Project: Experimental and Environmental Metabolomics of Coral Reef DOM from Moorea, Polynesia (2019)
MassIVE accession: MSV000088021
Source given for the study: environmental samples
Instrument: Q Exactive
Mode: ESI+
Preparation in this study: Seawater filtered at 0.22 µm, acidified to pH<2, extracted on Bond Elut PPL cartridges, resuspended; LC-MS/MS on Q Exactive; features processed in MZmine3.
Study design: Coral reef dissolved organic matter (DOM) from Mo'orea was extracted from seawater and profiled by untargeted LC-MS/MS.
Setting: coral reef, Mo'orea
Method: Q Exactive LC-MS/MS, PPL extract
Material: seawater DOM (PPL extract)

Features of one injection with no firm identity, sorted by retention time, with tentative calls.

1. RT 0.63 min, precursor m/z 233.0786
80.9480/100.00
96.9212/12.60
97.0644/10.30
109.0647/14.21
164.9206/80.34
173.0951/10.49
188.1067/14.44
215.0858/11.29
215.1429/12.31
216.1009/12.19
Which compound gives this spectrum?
Tentative composition C11H14NaO4+. This spectrum alone may not be enough to confirm it.

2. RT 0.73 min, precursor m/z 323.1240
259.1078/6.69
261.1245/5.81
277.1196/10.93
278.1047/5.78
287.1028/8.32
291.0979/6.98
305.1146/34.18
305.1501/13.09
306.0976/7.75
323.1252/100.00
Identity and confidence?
Composition C15H19N2O6+; not identified further. (p = 0.99).
Peaks: 323.1252 C15H19N2O6+ precursor; 306.0976 C15H16NO6+ (loss of NH3); 291.0979 C14H15N2O5+ (loss of CH4O); 287.1028 C15H15N2O4+ (loss of 2 H2O); 261.1245 C14H17N2O3+ (loss of CH2O3); 259.1078 C14H15N2O3+ (loss of CH2O2 + H2O)

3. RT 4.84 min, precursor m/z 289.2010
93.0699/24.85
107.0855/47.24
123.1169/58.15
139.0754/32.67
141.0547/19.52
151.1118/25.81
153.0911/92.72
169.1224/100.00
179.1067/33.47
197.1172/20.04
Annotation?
Likely formula C15H28O5 ([M+H]+, ion C15H29O5+). (p = 0.90).
Peaks: 169.1224 C10H17O2+ (loss of C5H12O3); 153.0911 C9H13O2+ (loss of C6H16O3); 151.1118 C10H15O+ (loss of C5H14O4); 141.0547 C7H9O3+ (loss of C8H20O2); 139.0754 C8H11O2+ (loss of C7H18O3); 123.1169 C9H15+ (loss of C6H14O5); 107.0855 C8H11+ (loss of C7H18O5); 93.0699 C7H9+ (loss of C8H20O5)

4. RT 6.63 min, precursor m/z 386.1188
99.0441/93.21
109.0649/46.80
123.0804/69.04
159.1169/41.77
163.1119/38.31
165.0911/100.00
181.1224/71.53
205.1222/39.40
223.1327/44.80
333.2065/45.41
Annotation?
Fragments with one fitting formula: 165.0911 C10H13O2+, 163.1119 C11H15O+, 159.1169 C12H15+, 109.0649 C7H9O+, 99.0441 C5H7O2+. Ranked ion formulas (unconfirmed): C15H20N3O9+, score 0.17. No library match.

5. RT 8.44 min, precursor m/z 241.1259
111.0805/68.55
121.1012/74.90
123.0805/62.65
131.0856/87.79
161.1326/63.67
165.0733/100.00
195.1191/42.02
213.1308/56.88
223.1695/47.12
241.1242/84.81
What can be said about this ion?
Losses from the precursor: CO to 213.1308. Ranked ion formulas (unconfirmed): C13H21O2S+, score 0.83. Under C13H21O2S+: assigned ions: 213.1308 C12H21OS+, 165.0733 C10H13S+, 161.1326 C12H17+, 131.0856 C10H11+, 111.0805 C7H11O+. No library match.

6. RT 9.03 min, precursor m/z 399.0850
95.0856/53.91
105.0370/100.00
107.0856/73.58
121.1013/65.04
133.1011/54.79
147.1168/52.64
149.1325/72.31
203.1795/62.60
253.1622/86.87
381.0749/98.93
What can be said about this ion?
Losses from the precursor: H2O to 381.0749. Fragments with one fitting formula: 149.1325 C11H17+, 147.1168 C11H15+, 107.0856 C8H11+, 95.0856 C7H11+. No formula scored well. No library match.

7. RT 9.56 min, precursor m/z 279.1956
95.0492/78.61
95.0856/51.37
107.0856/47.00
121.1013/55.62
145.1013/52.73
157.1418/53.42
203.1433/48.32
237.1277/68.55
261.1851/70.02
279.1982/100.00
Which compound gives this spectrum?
Losses from the precursor: H2O to 261.1851. Fragments with one fitting formula: 145.1013 C11H13+, 107.0856 C8H11+, 95.0856 C7H11+, 95.0492 C6H7O+. No formula scored well. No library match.

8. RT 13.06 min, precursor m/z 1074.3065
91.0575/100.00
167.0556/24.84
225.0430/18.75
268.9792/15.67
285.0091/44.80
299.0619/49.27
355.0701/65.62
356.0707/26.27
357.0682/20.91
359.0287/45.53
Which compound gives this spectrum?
Likely siloxane background ion. (p = 0.95)
